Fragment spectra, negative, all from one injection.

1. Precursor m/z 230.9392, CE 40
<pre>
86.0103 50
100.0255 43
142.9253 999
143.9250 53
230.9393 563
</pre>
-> Likely inorganic or metal-containing ion. Estimated probability 0.65. The spectrum may be mixed. Retention 16.9 min.

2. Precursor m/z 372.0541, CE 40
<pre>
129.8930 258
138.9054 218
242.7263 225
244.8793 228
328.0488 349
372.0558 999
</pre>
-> Likely inorganic or metal-containing ion. Estimated probability 0.65. Retention 16.9 min.

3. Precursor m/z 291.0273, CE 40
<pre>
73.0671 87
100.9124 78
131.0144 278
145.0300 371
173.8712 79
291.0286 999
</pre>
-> Formula candidates: C13H11N2O2S2-, score 0.40. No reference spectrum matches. Retention 17.0 min.

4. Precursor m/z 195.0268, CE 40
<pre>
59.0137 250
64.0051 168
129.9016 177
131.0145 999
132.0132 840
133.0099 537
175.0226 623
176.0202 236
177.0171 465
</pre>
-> Precursor loses H2O to 177.0171. No formula scored well. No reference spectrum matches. Retention 16.9 min.

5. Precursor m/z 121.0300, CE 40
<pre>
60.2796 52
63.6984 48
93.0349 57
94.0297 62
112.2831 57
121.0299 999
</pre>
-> Precursor loses CO to 93.0349. The ion is C7H5O2-. A better scan would help confirm this. Retention 17.0 min.

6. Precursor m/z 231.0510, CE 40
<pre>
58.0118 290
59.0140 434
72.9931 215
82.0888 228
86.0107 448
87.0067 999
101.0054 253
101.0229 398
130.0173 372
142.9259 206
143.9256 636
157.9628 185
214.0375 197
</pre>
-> No formula scored well. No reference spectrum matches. Retention 16.9 min.

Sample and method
MS platform: Thermo Q Exactive HF hybrid Orbitrap
Study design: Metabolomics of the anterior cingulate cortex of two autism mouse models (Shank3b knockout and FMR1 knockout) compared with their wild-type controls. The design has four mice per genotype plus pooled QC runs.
Run type: pooled QC
Run details: material: Brain cortex; chromatography: Reversed phase; Thermo Hypersil GOLD aQ (100 x 2.1mm,1.9um)
Study: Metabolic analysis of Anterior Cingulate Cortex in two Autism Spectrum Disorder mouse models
